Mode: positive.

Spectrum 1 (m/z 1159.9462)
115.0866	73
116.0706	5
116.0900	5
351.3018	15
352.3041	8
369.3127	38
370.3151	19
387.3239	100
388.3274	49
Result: Low-mass fragments fit 116.0706 C5H10NO2+, 115.0866 C5H11N2O+. No confident formula. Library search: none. tR 536 s.

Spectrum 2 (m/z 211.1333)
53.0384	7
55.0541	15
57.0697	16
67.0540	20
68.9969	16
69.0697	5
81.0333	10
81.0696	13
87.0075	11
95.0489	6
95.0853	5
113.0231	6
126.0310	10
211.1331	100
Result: Low-mass fragments fit 113.0231 C5H5O3+, 95.0853 C7H11+, 87.0075 C3H3O3+, 81.0696 C6H9+, 69.0697 C5H9+, 67.0540 C5H7+, 57.0697 C4H9+, 55.0541 C4H7+, 53.0384 C4H5+. No confident formula. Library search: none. tR 534 s.

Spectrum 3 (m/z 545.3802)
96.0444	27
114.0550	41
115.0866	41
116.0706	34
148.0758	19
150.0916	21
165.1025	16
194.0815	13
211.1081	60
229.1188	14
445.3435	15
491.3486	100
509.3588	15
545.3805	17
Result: C28H53N2O8+; most likely C28H52N2O8 as [M+H]+. No structure assigned. tR 541 s.
Annotated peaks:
96.0444: C5H6NO+
114.0550: C5H8NO2+
115.0866: C5H11N2O+
116.0706: C5H10NO2+
148.0758: C9H10NO+
150.0916: C9H12NO+
165.1025: C9H13N2O+
194.0815: C10H12NO3+
211.1081: C10H15N2O3+
229.1188: C10H17N2O4+
445.3435: C27H45N2O3+ (CH8O5 lost)
491.3486: C28H47N2O5+ (3 H2O lost)
509.3588: C28H49N2O6+ (2 H2O lost)
545.3805: C28H53N2O8+ precursor

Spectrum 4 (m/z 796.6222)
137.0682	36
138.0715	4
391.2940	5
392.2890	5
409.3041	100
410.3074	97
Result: Best ion formula, uncertain: C46H87NO7P+. tR 536 s.
Annotated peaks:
410.3074: C27H40NO2+

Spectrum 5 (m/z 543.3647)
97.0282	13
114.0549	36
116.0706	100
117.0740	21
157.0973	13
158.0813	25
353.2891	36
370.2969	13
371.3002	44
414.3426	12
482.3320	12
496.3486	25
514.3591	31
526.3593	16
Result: Best ion formula, uncertain: C28H51N2O8+. A better scan would help confirm this. tR 533 s.
Annotated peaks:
97.0282: C5H5O2+
114.0549: C5H8NO2+
116.0706: C5H10NO2+
157.0973: C7H13N2O2+
158.0813: C7H12NO3+
370.2969: C21H40NO4+ (C7H11NO4 lost)
496.3486: C27H48N2O6+•
514.3591: C27H50N2O7+•
526.3593: C28H50N2O7+•

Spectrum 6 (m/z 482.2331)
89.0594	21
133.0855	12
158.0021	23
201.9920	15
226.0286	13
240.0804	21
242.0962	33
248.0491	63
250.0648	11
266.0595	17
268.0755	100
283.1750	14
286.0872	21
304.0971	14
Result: Low-mass fragments fit 89.0594 C4H9O2+. Tentative formulas, best first: C23H36N3O6S+, score 0.32. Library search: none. tR 541 s.

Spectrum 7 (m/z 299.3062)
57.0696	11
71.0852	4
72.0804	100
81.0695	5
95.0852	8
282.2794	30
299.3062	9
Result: C18H39N2O+; most likely C18H38N2O as [M+H]+. No structure assigned. tR 540 s.
Annotated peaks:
57.0696: C4H9+
71.0852: C5H11+
72.0804: C4H10N+
81.0695: C6H9+
95.0852: C7H11+
282.2794: C18H36NO+ (NH3 lost)
299.3062: C18H39N2O+ precursor
Chance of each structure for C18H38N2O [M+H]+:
0.30 N-(4-aminobutyl)tetradecanamide, CCCCCCCCCCCCCC(=O)NCCCCN
0.70 none of these

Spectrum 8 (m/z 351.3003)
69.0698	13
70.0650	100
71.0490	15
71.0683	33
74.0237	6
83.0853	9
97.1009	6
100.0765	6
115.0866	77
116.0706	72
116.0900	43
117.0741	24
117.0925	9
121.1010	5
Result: Low-mass fragments fit 121.1010 C9H13+, 116.0706 C5H10NO2+, 115.0866 C5H11N2O+, 97.1009 C7H13+, 83.0853 C6H11+, 74.0237 C2H4NO2+, 71.0490 C4H7O+, 70.0650 C4H8N+, 69.0698 C5H9+. Tentative formulas, best first: C21H39N2O2+, score 0.28. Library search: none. tR 538 s.

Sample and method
Organism or sample type: Burkholderia
Mass spectrometer: Orbitrap ID-X
Medium: M20
Extract: butanol
Method: Orbitrap ID-X LC-MS/MS
Project: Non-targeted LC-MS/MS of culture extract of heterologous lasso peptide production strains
